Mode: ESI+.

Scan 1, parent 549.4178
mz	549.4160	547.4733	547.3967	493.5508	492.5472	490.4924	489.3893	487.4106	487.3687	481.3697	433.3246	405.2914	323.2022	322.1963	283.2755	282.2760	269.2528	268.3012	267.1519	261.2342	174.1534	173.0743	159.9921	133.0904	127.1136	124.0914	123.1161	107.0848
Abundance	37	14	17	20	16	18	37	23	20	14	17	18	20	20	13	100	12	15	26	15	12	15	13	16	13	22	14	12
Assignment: By mass alone: 123.1161 C9H15+, 107.0848 C8H11+. No confident formula. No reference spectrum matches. Eluted at 9.8 min.

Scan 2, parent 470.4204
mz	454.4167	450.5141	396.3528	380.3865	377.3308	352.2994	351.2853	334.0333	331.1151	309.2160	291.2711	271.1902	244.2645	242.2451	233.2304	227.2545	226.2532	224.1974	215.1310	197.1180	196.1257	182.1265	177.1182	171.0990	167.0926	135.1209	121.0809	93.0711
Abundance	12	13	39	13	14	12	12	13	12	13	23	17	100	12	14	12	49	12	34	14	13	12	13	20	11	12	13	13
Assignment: Ion formula probably C28H56NO4+. Eluted at 8.7 min.

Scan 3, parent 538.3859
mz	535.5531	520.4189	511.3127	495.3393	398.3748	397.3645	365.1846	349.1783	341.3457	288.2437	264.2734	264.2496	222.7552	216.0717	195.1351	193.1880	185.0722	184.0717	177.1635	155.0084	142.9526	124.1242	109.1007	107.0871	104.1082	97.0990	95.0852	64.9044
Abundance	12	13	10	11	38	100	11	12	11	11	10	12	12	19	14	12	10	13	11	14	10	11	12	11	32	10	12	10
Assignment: Ion formula probably C27H57NO7P+. Likely class: Glycerophospholipids. Confidence 0.81. Eluted at 7.9 min.
Assigned peaks: 95.0852: C7H11+ | 109.1007: C8H13+ | 142.9526: C4O4P+ | 177.1635: C13H21+ | 184.0717: C9H12O4+• | 397.3645: C25H49O3+

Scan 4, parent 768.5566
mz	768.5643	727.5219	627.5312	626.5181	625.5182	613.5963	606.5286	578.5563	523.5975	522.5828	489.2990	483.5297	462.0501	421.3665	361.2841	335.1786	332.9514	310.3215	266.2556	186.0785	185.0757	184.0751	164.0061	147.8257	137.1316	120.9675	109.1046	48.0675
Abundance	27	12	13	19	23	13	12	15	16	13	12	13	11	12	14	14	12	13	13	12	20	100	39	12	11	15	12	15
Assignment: Ion formula probably C43H79NO8P+. Eluted at 9.5 min.

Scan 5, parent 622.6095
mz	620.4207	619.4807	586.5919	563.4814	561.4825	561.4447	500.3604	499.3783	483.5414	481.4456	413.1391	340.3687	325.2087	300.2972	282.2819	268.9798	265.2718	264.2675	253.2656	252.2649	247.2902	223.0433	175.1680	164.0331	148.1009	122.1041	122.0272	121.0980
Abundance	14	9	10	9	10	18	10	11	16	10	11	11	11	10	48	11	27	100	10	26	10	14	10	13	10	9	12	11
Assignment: A weak lead: Cer 40:1;O2, C40H79NO3, [M+H]+. Eluted at 9.6 min.

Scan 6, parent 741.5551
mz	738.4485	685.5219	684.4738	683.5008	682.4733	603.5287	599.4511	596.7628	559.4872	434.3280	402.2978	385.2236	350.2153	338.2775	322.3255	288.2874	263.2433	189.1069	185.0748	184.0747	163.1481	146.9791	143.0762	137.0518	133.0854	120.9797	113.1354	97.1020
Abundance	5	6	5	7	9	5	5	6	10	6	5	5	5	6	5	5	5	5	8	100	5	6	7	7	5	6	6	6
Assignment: A weak lead: SM 36:4;O3, C41H77N2O7P, [M+H]+. Confidence 0.57. Eluted at 8.6 min.
Assigned peaks: 97.1020: C7H13+ | 163.1481: C12H19+ | 184.0747: C12H10NO+ | 288.2874: C17H38NO2+ | 402.2978: C25H40NO3+ | 434.3280: C26H44NO4+ | 599.4511: C33H64N2O5P+ | 683.5008: C39H72O7P+ (C2H6N2 lost)

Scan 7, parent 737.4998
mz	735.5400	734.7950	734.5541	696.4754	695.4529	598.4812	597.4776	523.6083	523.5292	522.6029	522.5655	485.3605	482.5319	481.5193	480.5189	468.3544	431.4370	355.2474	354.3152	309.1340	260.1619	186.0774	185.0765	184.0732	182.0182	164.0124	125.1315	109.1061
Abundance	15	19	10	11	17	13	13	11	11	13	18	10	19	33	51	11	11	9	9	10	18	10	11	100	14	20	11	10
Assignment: Precursor loses C3H6 to 695.4529. By mass alone: 125.1315 C9H17+. No confident formula. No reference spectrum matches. Eluted at 10.0 min.

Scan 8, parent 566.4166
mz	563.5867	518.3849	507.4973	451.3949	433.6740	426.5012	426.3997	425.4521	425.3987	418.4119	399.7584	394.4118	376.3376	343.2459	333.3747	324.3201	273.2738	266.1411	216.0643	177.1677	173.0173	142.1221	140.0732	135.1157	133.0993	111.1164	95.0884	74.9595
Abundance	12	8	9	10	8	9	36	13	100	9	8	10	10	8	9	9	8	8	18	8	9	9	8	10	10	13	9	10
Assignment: Ion formula probably C29H61NO7P+. Likely class: Glycerophospholipids. Confidence 0.80. Eluted at 9.1 min.
Assigned peaks: 111.1164: C8H15+ | 135.1157: C10H15+ | 142.1221: C8H16NO+ | 425.3987: C27H53O3+

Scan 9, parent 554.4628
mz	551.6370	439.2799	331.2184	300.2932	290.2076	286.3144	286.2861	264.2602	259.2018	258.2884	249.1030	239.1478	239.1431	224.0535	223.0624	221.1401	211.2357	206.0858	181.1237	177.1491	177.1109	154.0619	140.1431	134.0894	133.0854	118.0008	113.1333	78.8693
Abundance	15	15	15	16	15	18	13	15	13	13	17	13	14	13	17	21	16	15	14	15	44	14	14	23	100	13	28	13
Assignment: Ion formula probably C29H64NO8+. Eluted at 8.1 min.

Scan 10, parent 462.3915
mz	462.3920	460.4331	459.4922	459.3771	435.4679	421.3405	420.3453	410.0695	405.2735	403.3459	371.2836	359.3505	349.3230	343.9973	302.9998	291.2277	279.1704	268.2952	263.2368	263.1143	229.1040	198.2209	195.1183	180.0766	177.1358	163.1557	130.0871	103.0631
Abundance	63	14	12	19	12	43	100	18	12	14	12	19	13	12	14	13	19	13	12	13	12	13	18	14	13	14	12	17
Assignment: Ion formula probably C27H53NNaO3+. Another ion of the same compound would help confirm this. Eluted at 9.7 min.

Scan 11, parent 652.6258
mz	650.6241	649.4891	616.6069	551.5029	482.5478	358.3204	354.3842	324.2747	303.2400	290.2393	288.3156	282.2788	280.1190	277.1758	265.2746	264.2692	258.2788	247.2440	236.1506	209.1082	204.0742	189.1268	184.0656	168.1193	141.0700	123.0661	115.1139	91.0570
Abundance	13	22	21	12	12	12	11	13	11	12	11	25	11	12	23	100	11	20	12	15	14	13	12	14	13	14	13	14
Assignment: Ion formula probably C41H82NO4+. Eluted at 9.3 min.

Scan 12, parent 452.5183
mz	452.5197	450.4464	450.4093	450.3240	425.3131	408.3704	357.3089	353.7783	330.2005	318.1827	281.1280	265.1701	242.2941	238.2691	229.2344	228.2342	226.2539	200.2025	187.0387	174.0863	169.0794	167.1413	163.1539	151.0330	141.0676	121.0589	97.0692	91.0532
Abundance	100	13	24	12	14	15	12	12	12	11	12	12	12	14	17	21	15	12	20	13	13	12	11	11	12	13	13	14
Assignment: Ion formula probably C31H66N+. A better scan would help confirm this. Much of the strong signal is not assigned to this ion. Eluted at 10.7 min.

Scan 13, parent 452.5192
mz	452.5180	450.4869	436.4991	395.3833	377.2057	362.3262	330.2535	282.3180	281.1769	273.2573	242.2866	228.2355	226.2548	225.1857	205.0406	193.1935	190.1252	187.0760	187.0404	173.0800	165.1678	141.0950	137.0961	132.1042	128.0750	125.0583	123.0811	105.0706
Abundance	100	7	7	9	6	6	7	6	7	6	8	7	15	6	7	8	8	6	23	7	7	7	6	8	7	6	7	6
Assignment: Ion formula probably C31H66N+. Eluted at 10.0 min.

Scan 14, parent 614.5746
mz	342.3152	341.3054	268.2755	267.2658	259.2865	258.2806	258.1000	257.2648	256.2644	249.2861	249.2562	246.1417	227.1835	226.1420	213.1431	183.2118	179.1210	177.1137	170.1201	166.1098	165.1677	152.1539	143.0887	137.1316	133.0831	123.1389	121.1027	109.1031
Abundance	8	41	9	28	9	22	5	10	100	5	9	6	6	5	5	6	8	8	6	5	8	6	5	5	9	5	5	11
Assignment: Ion formula probably C37H76NO5+. Confidence 0.57. Eluted at 8.4 min.
Assigned peaks: 137.1316: C10H17+ | 226.1420: C12H20NO3+ | 249.2562: C18H33+ | 256.2644: C16H34NO+ | 341.3054: C21H41O3+

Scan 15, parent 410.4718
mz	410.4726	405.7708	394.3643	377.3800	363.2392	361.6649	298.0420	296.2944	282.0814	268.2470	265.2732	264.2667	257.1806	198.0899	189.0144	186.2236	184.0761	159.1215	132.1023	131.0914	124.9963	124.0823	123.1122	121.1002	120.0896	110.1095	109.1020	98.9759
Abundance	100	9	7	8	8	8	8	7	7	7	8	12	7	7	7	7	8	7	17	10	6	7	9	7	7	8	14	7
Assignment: By mass alone: 132.1023 C6H14NO2+, 109.1020 C8H13+. No confident formula. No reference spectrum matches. Eluted at 9.0 min.

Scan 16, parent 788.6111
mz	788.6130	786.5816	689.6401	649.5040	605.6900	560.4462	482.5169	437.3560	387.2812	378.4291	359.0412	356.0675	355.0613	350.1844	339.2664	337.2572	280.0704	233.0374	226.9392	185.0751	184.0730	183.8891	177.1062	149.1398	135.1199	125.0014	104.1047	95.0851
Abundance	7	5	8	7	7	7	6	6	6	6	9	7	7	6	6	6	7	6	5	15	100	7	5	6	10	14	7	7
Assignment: Ion formula probably C44H87NO8P+. A better scan would help confirm this. Confidence 0.68. Eluted at 10.6 min.
Assigned peaks: 95.0851: C7H11+ | 184.0730: C5H15NO4P+ | 560.4462: C31H63NO5P+ | 788.6130: C44H87NO8P+ precursor

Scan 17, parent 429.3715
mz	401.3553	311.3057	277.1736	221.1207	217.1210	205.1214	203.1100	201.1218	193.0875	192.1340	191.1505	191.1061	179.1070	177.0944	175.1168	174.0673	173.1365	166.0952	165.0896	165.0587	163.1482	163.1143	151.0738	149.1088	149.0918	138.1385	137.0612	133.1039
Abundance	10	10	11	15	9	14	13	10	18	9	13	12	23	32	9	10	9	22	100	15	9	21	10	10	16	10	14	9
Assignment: Composition C29H49O2+; not identified further. Much of the strong signal is not assigned to this ion. Eluted at 10.0 min.

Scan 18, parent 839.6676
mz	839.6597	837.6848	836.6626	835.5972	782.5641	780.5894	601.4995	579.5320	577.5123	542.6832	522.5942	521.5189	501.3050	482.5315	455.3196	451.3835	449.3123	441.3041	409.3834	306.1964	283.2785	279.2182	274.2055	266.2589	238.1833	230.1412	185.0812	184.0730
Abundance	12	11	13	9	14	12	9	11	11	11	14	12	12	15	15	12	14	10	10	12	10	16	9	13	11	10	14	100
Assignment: Ion formula probably C48H92N2O7P+. A better scan would help confirm this. Confidence 0.72. Eluted at 9.5 min.
Assigned peaks: 184.0730: C5H15NO4P+ | 185.0812: C9H13O4+ | 409.3834: C30H49+ | 449.3123: C22H46N2O5P+ | 482.5315: C32H68NO+ | 501.3050: C25H46N2O6P+ | 522.5942: C36H76N+ | 579.5320: C37H71O4+ | 780.5894: C45H83NO7P+ (C3H9N lost) | 839.6597: C48H92N2O7P+ precursor

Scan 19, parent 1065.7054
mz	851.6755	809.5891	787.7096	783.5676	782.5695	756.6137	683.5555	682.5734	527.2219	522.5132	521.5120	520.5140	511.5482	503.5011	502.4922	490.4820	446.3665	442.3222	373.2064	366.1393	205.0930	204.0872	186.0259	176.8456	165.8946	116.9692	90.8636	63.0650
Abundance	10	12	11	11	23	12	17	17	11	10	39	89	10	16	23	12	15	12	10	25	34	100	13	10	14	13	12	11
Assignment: Likely formula C54H97NO18 ([M+NH4]+, ion C54H101N2O18+). Likely class: Sphingolipids. Confidence 0.70. Eluted at 9.0 min.
Possible structures for C54H100N2O18 [M+H]+ (probability): GA2 d18:1/16:0, CCCCCCCCCCCCCC=CC(O)C(COC1OC(CO)C(OC2OC(CO)C(OC3OC(CO)C(O)C(O)C3NC(C)=O)C(O)C2O)C(O)C1O)NC(=O)CCCCCCCCCCCCCCC (19%) | GA2 d18:0/16:1, CCCCCCC=CCCCCCCCC(=O)NC(COC1OC(CO)C(OC2OC(CO)C(OC3OC(CO)C(O)C(O)C3NC(C)=O)C(O)C2O)C(O)C1O)C(O)CCCCCCCCCCCCCCC (12%) | CCCCCCCCCCCCCC=CC(O)C(COC1OC(CO)C(OC2OC(CO)C(O)C(OC3OC(CO)C(O)C(O)C3NC(C)=O)C2O)C(O)C1O)NC(=O)CCCCCCCCCCCCCCC (7%) | GA2 d20:0/14:1, CCCCC=CCCCCCCCC(=O)NC(COC1OC(CO)C(OC2OC(CO)C(OC3OC(CO)C(O)C(O)C3NC(C)=O)C(O)C2O)C(O)C1O)C(O)CCCCCCCCCCCCCCCCC (6%) | none of these (56%)
Assigned peaks: 186.0259: C6H6N2O5+• | 204.0872: C8H14NO5+ | 366.1393: C14H24NO10+ | 373.2064: C15H33O10+ | 442.3222: C32H42O+• | 446.3665: C31H46N2+• | 683.5555: C39H75N2O7+ | 809.5891: C45H81N2O10+

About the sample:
Source given for the study: Pseudomonas aeruginosa group
Instrument: maXis
This injection: material: sputum culture in artificial CF medium; setting: pH 6; health: cystic fibrosis
Study: WinCF pH Experiments
